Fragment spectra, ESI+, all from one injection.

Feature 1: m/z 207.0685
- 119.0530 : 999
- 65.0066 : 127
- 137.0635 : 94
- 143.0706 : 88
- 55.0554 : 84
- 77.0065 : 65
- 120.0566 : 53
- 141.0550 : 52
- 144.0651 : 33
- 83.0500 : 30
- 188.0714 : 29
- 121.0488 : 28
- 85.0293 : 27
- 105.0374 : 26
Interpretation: Best ion formula, uncertain: C8H15O4S+. Eluted at 1.8 min.
Peak assignments: 55.0554 C4H7+ | 65.0066 CH5OS+ | 77.0065 C2H5OS+ | 119.0530 C5H11OS+ (C3H4O3 lost) | 137.0635 C5H13O2S+ (C3H2O2 lost) | 141.0550 C7H9O3+ (CH6OS lost)

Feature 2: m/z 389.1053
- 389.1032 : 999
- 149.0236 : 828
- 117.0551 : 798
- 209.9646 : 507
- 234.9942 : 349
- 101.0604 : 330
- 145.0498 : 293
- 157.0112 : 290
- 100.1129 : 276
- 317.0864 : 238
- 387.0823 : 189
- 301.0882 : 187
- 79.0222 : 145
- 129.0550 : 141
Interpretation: By mass alone: 117.0551 C5H9O3+, 101.0604 C5H9O2+, 100.1129 C6H14N+. Eluted at 1.8 min.

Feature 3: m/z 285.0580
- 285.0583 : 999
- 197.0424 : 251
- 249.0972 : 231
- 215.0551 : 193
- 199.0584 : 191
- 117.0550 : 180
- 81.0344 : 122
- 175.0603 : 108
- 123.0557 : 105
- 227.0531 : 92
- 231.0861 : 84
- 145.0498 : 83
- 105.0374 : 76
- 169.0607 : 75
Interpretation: Best ion formula, uncertain: C10H14NaO8+. Eluted at 1.8 min.
Peak assignments: 81.0344 C5H5O+ | 117.0550 C5H9O3+ | 145.0498 C6H9O4+ | 175.0603 C7H11O5+ | 197.0424 C7H10NaO5+ (C3H4O3 lost) | 199.0584 C7H12NaO5+ (C3H2O3 lost) | 215.0551 C9H11O6+ (CH3NaO2 lost) | 227.0531 C8H12NaO6+ (C2H2O2 lost) | 285.0583 C10H14NaO8+ (precursor)

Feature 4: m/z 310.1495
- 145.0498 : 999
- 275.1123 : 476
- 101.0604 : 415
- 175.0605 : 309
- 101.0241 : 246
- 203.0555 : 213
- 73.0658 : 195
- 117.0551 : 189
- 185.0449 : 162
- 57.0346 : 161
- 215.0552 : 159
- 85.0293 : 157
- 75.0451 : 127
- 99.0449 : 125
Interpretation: Ion C12H24NO8+, likely [M+NH4]+ of C12H20O8; structure open. Eluted at 1.8 min.
Peak assignments: 57.0346 C3H5O+ | 73.0658 C4H9O+ | 75.0451 C3H7O2+ | 85.0293 C4H5O2+ | 99.0449 C5H7O2+ | 101.0241 C4H5O3+ | 101.0604 C5H9O2+ | 117.0551 C5H9O3+ | 145.0498 C6H9O4+ | 175.0605 C7H11O5+ | 215.0552 C9H11O6+ (C3H13NO2 lost) | 275.1123 C12H19O7+ (H2O + NH3 lost)

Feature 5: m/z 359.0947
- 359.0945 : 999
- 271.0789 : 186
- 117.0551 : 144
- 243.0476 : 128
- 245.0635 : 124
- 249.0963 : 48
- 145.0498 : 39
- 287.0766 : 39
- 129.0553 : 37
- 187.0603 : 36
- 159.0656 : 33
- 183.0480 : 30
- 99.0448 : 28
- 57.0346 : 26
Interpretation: By mass alone: 117.0551 C5H9O3+, 99.0448 C5H7O2+, 57.0346 C3H5O+. Eluted at 1.8 min.

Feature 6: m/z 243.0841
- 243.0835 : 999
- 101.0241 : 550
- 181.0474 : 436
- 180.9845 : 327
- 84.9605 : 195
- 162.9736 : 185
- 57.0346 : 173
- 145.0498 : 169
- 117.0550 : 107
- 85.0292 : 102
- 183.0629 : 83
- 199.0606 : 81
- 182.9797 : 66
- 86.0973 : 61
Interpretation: Mass differences fit C2H4O2 to 183.0629. By mass alone: 117.0550 C5H9O3+, 101.0241 C4H5O3+, 85.0292 C4H5O2+, 57.0346 C3H5O+. Eluted at 1.9 min.

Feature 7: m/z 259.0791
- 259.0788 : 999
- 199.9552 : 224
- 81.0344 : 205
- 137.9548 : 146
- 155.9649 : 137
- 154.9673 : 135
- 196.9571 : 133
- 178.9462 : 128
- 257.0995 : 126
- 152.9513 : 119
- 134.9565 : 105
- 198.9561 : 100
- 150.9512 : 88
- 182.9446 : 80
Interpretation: By mass alone: 81.0344 C5H5O+. Eluted at 1.9 min.

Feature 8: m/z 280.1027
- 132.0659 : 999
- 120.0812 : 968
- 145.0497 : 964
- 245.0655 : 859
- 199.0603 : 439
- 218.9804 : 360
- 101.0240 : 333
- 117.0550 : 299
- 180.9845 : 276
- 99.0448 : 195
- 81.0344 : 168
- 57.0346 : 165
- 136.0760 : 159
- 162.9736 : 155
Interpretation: Best ion formula, uncertain: C10H18NO8+. Eluted at 1.8 min.
Peak assignments: 57.0346 C3H5O+ | 81.0344 C5H5O+ | 99.0448 C5H7O2+ | 101.0240 C4H5O3+ | 117.0550 C5H9O3+ | 120.0812 C8H10N+ | 132.0659 C5H10NO3+ | 136.0760 C8H10NO+ | 145.0497 C6H9O4+ | 199.0603 C9H11O5+ (CH7NO3 lost) | 245.0655 C10H13O7+ (H2O + NH3 lost)

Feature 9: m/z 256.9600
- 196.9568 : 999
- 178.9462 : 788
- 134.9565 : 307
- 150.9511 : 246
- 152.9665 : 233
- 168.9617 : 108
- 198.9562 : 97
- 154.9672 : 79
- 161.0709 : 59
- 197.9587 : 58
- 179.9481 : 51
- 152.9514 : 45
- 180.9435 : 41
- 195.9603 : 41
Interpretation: Reads as inorganic or metal-containing ion. Eluted at 1.8 min.

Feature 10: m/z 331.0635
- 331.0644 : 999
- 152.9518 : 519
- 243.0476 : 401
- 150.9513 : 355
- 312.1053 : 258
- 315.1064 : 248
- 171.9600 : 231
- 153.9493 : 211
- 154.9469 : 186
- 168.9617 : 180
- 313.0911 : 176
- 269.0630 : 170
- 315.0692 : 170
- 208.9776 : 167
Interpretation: Best ion formula, uncertain: C11H16NaO10+. This ion alone may not settle the call. Eluted at 1.9 min.

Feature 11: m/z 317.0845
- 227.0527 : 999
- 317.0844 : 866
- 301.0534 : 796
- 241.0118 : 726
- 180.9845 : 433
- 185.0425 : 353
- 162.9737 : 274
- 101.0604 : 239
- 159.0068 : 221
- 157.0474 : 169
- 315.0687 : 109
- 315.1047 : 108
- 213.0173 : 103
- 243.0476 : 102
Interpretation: Mass differences fit C5H8O4 to 185.0425. By mass alone: 101.0604 C5H9O2+. Eluted at 1.8 min.

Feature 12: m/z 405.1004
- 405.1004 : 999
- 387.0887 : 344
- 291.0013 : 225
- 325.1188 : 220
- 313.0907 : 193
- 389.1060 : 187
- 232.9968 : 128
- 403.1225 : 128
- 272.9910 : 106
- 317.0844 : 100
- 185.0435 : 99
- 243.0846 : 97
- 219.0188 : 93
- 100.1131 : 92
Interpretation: Ion C14H22NaO12+, likely [M+Na]+ of C14H22O12; structure open. This ion alone may not settle the call. Eluted at 1.8 min.
Peak assignments: 185.0435 C6H10NaO5+ | 243.0846 C9H16NaO6+ | 313.0907 C12H18NaO8+ (C2H4O4 lost) | 317.0844 C11H18NaO9+ (C3H4O3 lost) | 387.0887 C14H20NaO11+ (H2O lost) | 405.1004 C14H22NaO12+ (precursor)

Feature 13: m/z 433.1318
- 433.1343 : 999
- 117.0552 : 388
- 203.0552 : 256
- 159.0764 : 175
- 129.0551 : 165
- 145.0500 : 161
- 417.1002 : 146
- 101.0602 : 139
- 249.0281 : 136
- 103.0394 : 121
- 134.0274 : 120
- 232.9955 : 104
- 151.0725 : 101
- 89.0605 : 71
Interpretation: By mass alone: 159.0764 C6H11N2O3+, 117.0552 C5H9O3+, 103.0394 C4H7O3+, 89.0605 C4H9O2+. Often a marker: 89.0605 (polyethylene glycol unit); isomers are possible. Eluted at 1.8 min.

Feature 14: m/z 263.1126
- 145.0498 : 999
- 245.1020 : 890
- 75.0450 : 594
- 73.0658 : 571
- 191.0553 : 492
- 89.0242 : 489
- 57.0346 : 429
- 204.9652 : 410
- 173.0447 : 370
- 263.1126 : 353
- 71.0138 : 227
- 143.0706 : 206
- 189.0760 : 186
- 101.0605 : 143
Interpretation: Mass differences fit H2O to 245.1020, C6H10O5 to 101.0605. By mass alone: 101.0605 C5H9O2+, 89.0242 C3H5O3+, 75.0450 C3H7O2+, 73.0658 C4H9O+, 71.0138 C3H3O2+, 57.0346 C3H5O+. Eluted at 1.9 min.

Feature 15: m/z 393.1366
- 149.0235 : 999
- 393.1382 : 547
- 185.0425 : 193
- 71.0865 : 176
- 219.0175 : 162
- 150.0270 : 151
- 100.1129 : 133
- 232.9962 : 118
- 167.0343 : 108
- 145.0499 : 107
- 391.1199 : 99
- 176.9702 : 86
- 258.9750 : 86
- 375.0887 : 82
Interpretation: By mass alone: 100.1129 C6H14N+, 71.0865 C5H11+. Eluted at 1.8 min.

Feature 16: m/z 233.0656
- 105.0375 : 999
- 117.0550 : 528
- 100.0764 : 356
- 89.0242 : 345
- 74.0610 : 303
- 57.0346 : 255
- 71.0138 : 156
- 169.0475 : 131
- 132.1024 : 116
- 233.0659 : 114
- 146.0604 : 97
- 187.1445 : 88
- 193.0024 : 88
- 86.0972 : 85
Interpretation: Mass differences fit C6H10O5 to 71.0138, C6H8O6 to 57.0346. By mass alone: 117.0550 C5H9O3+, 89.0242 C3H5O3+, 74.0610 C3H8NO+, 71.0138 C3H3O2+, 57.0346 C3H5O+. Eluted at 1.8 min.

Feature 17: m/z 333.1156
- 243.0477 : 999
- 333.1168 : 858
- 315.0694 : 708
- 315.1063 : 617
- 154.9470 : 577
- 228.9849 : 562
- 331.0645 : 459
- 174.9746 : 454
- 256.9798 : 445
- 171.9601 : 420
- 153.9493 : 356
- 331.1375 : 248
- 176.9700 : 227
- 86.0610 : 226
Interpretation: Best ion formula, uncertain: C12H22NaO9+. Much of the strong signal is not assigned to this ion. Eluted at 1.8 min.

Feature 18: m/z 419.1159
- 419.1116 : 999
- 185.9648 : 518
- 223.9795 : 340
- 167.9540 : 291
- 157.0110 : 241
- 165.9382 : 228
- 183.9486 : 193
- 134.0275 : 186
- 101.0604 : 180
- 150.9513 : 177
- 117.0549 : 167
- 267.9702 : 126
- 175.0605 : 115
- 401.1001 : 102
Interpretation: By mass alone: 117.0549 C5H9O3+. Eluted at 1.9 min.

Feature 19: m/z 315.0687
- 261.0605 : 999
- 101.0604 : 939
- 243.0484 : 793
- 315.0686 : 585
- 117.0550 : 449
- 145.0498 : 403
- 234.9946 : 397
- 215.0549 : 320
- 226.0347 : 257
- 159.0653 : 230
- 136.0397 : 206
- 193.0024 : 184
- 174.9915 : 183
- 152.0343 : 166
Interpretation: Ion C11H16NaO9+, likely [M+Na]+ of C11H16O9; structure open. Eluted at 1.8 min.
Peak assignments: 101.0604 C5H9O2+ | 117.0550 C5H9O3+ | 145.0498 C6H9O4+ | 159.0653 C7H11O4+ | 215.0549 C9H11O6+ | 243.0484 C8H12NaO7+ (C3H4O2 lost) | 315.0686 C11H16NaO9+ (precursor)

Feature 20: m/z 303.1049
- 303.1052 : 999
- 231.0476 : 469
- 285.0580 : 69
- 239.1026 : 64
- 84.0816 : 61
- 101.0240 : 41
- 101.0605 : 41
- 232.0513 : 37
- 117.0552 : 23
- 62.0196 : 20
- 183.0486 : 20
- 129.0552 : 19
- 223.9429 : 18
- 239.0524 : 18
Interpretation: By mass alone: 101.0605 C5H9O2+, 101.0240 C4H5O3+, 84.0816 C5H10N+. Eluted at 1.9 min.

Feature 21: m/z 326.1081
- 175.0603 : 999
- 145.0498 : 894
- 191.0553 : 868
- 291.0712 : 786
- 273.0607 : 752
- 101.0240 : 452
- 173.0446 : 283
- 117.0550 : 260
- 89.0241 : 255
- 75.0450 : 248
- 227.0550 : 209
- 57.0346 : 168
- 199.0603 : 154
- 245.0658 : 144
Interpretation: Ion C11H20NO10+, likely [M+NH4]+ of C11H16O10; structure open. Eluted at 1.9 min.
Peak assignments: 57.0346 C3H5O+ | 75.0450 C3H7O2+ | 89.0241 C3H5O3+ | 101.0240 C4H5O3+ | 117.0550 C5H9O3+ | 145.0498 C6H9O4+ | 173.0446 C7H9O5+ | 175.0603 C7H11O5+ | 191.0553 C7H11O6+ | 199.0603 C9H11O5+ | 227.0550 C10H11O6+ (CH9NO4 lost) | 245.0658 C10H13O7+ (CH7NO3 lost) | 273.0607 C11H13O8+ (2 H2O + NH3 lost) | 291.0712 C11H15O9+ (H2O + NH3 lost)

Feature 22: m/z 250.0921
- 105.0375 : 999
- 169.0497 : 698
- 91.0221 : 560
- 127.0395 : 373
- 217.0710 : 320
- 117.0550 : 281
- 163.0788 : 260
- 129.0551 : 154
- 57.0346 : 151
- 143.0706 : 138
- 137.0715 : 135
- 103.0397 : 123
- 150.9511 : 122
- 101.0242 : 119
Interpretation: By mass alone: 117.0550 C5H9O3+, 103.0397 C4H7O3+, 101.0242 C4H5O3+, 57.0346 C3H5O+. Eluted at 1.8 min.

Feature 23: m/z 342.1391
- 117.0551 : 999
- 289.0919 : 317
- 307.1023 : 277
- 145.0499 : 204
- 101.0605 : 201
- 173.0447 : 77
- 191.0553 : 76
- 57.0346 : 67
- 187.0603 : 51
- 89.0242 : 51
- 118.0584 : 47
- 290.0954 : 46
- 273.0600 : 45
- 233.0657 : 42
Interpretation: Ion C12H24NO10+, likely [M+NH4]+ of C12H20O10; structure open. Eluted at 1.8 min.
Peak assignments: 57.0346 C3H5O+ | 89.0242 C3H5O3+ | 101.0605 C5H9O2+ | 117.0551 C5H9O3+ | 145.0499 C6H9O4+ | 173.0447 C7H9O5+ | 187.0603 C8H11O5+ | 191.0553 C7H11O6+ | 233.0657 C9H13O7+ | 289.0919 C12H17O8+ (2 H2O + NH3 lost) | 307.1023 C12H19O9+ (H2O + NH3 lost)

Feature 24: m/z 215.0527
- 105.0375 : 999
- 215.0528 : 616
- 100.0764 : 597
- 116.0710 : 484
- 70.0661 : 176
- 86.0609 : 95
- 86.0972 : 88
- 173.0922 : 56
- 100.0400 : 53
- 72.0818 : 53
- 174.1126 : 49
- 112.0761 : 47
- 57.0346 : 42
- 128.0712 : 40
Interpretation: No confident match or formula. Eluted at 1.8 min.

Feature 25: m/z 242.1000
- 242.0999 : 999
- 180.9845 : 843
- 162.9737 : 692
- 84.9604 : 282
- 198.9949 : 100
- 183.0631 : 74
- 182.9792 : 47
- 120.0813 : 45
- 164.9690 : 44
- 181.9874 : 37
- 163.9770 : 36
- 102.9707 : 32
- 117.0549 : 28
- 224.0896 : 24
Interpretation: Composition C9H17NNaO5+; not identified further. This ion alone may not settle the call. Much of the strong signal is not assigned to this ion. Eluted at 1.8 min.

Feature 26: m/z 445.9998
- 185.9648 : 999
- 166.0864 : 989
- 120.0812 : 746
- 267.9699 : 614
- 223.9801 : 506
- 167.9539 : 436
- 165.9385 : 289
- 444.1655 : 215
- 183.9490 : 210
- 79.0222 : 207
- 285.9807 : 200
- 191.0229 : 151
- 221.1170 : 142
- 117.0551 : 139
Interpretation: Reads as inorganic or metal-containing ion. Eluted at 1.9 min.

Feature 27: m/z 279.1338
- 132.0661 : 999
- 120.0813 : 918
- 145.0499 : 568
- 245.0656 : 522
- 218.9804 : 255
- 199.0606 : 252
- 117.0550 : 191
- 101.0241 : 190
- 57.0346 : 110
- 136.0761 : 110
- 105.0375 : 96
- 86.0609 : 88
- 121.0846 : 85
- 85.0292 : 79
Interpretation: Tentatively NC(Cc1ccccc1)C(=O)N1CC(O)CC1C(=O)O or a related isomer (C14H18N2O4, [M+H]+). Likely class: Carboxylic acids and derivatives. Eluted at 1.8 min.
Peak assignments: 57.0346 C3H5O+ | 85.0292 C4H5O2+ | 86.0609 C4H8NO+ | 101.0241 C4H5O3+ | 117.0550 C5H9O3+ | 120.0813 C8H10N+ | 132.0661 C5H10NO3+ | 136.0761 C8H10NO+ | 145.0499 C6H9O4+
Candidates for C14H18N2O4 [M+H]+, with the chance of each: NC(Cc1ccccc1)C(=O)N1CC(O)CC1C(=O)O, p=54% | NC(Cc1ccccc1)C(=O)OC1CCNC1C(=O)O, p=5% | not listed, p=41%

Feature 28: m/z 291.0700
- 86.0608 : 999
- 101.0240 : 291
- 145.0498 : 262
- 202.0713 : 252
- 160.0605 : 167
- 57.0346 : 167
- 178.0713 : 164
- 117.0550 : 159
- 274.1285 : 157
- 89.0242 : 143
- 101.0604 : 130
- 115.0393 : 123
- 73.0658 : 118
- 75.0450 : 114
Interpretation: Best ion formula, uncertain: C11H15O9+. This scan alone may not settle the call. Much of the strong signal is not assigned to this ion. Eluted at 1.9 min.

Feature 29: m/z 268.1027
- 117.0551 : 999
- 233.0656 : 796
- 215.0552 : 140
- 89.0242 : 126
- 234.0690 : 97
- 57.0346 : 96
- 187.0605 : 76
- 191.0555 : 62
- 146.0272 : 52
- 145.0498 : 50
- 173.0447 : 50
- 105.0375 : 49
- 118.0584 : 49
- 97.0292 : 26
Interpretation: Best ion formula, uncertain: C9H18NO8+. This ion alone may not settle the call. Eluted at 1.9 min.
Peak assignments: 57.0346 C3H5O+ | 89.0242 C3H5O3+ | 117.0551 C5H9O3+ | 145.0498 C6H9O4+ | 173.0447 C7H9O5+ (C2H9NO3 lost) | 187.0605 C8H11O5+ (CH7NO3 lost) | 191.0555 C7H11O6+ (C2H7NO2 lost) | 215.0552 C9H11O6+ (2 H2O + NH3 lost) | 233.0656 C9H13O7+ (H2O + NH3 lost)

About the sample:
Species: Fusarium fujikuroi
Instrument: Q Exactive
Material: culture extract
Medium: high-nitrogen ICI medium (60 mM NH4NO3)
Treatment: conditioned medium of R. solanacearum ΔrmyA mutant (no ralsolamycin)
Data set: Fusarium
Accession: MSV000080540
